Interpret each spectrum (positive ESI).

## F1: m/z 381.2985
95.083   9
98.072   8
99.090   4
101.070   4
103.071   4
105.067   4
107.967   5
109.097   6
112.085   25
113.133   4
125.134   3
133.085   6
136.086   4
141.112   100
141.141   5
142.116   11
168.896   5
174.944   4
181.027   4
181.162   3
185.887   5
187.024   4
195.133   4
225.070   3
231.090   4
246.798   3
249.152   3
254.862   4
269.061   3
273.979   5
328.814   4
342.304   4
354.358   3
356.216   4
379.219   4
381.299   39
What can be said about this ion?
Best ion formula, uncertain: C21H42NaO4+. This scan alone may not settle the call. Much of the strong signal is not assigned to this ion. Elutes at 815 s.

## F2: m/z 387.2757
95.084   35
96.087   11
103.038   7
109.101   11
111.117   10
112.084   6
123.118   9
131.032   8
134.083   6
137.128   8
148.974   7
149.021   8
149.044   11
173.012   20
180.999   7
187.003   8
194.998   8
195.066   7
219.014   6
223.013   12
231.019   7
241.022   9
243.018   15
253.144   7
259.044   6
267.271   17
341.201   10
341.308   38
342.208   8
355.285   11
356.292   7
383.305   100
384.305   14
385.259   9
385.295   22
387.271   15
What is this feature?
Fragments with one fitting formula: 111.117 C8H15+, 109.101 C8H13+. No confident formula. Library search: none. Elutes at 818 s.

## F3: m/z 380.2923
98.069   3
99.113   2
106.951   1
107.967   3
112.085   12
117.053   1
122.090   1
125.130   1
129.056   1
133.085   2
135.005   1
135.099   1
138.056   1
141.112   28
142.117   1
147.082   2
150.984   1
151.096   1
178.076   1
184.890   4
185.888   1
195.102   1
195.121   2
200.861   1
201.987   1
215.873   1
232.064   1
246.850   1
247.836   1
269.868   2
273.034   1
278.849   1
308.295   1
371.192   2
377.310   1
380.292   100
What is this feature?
Likely formula C24H39NO ([M+Na]+, ion C24H39NNaO+). This ion alone may not settle the call. Estimated probability 0.90. Elutes at 780 s.
Peak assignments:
  380.292 precursor
  308.295 C20H38NO+ loss of C4HNa
  125.130 C9H17+

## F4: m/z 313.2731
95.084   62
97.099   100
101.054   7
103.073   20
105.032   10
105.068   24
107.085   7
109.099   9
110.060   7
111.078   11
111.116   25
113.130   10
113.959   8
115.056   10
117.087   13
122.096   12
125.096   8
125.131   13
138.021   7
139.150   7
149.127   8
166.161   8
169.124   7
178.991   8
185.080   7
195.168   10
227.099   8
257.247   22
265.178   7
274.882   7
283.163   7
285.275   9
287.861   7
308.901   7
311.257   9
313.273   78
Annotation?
Best ion formula, uncertain: C19H37O3+. Estimated probability 0.73. Elutes at 742 s.
Peak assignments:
  313.273 precursor
  285.275 C18H37O2+ loss of CO
  257.247 C16H33O2+ loss of C3H4O
  125.131 C9H17+
  125.096 C8H13O+
  111.116 C8H15+
  111.078 C7H11O+
  109.099 C8H13+
  107.085 C8H11+
  105.068 C8H9+
  103.073 C5H11O2+
  97.099 C7H13+
  95.084 C7H11+

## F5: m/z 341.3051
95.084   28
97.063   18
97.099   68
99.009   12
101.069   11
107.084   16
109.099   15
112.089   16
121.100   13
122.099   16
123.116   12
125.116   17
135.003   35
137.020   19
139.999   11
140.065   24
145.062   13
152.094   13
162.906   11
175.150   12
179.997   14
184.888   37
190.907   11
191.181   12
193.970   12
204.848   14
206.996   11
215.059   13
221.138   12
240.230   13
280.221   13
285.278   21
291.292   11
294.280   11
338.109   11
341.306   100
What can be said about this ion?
Ion formula C21H41O3+; adduct and structure open. This scan alone may not settle the call. Much of the strong signal is not assigned to this ion. Elutes at 811 s.

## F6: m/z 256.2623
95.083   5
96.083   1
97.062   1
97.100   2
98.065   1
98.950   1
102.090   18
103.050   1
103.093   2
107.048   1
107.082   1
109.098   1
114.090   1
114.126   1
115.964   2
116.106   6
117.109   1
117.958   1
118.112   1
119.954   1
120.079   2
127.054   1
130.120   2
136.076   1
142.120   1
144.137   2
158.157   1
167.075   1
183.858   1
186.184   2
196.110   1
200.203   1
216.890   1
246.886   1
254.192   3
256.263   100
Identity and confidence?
Likely formula C16H33NO ([M+H]+, ion C16H34NO+). Estimated probability 0.94. Elutes at 731 s.
Possible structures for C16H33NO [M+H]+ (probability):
  10% Palmitamide, CCCCCCCCCCCCCCCC(N)=O
  5% N,N-dimethyltetradecanamide, CCCCCCCCCCCCCC(=O)N(C)C
  4% N-methylpentadecanamide, CCCCCCCCCCCCCCC(=O)NC
  81% not listed
Peak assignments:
  256.263 precursor
  186.184 C11H24NO+ loss of C5H10
  144.137 C8H18NO+
  142.120 C8H16NO+
  130.120 C7H16NO+
  116.106 C6H14NO+
  114.126 C7H16N+
  114.090 C6H12NO+
  102.090 C5H12NO+
  97.100 C7H13+
  95.083 C7H11+

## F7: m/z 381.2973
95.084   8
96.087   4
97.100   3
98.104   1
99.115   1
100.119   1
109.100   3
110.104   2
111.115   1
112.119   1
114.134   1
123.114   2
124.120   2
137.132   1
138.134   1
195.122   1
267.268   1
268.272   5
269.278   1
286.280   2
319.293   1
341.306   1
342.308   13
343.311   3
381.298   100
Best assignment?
Tentatively the lipid MG 18:0 (C21H42O4, [M+Na]+). Estimated probability 0.65. Elutes at 820 s.
Peak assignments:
  381.298 precursor
  319.293 C20H40NaO+ loss of CH2O3
  267.268 C18H35O+
  137.132 C10H17+
  111.115 C8H15+
  109.100 C8H13+
  99.115 C7H15+
  97.100 C7H13+

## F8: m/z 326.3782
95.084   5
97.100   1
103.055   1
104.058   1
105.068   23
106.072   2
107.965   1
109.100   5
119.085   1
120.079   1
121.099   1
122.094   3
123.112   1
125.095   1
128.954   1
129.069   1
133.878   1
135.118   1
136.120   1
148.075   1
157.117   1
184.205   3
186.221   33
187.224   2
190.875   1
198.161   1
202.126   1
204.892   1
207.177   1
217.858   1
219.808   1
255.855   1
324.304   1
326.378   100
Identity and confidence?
Likely Didecyl-dimethylammonium, CCCCCCCCCC[N+](C)(C)CCCCCCCCCC or a close isomer (C22H48N, [M]+). Class: Organonitrogen compounds. This scan alone may not settle the call. Estimated probability 0.78. Elutes at 711 s.
Possible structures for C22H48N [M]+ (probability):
  46% Didecyl-dimethylammonium, CCCCCCCCCC[N+](C)(C)CCCCCCCCCC
  54% not listed
Peak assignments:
  326.378 precursor
  186.221 C12H28N+
  184.205 C12H26N+

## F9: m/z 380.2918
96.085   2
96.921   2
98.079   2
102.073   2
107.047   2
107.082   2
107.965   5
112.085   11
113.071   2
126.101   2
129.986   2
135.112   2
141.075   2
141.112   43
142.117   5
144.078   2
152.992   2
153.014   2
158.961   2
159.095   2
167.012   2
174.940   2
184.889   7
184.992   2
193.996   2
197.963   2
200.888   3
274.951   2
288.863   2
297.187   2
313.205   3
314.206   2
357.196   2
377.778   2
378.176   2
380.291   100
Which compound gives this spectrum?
Likely formula C24H39NO ([M+Na]+, ion C24H39NNaO+). This ion alone may not settle the call. Estimated probability 0.90. Elutes at 778 s.

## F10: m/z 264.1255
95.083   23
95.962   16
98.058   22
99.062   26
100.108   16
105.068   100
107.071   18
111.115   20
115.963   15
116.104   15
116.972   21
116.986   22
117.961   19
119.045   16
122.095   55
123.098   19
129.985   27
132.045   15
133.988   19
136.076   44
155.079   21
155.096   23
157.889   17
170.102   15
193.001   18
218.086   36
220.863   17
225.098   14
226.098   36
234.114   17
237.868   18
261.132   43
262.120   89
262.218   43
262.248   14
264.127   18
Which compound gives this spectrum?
Mass differences fit CH2O to 234.114. Fragments with one fitting formula: 111.115 C8H15+. No confident formula. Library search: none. Elutes at 737 s.

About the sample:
Sample origin: Xenorhabdus
Mass spectrometer: impact
Preparation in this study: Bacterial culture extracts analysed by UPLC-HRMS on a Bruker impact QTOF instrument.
Data set: Xenorhabdus Photorhabdus GoetheUni
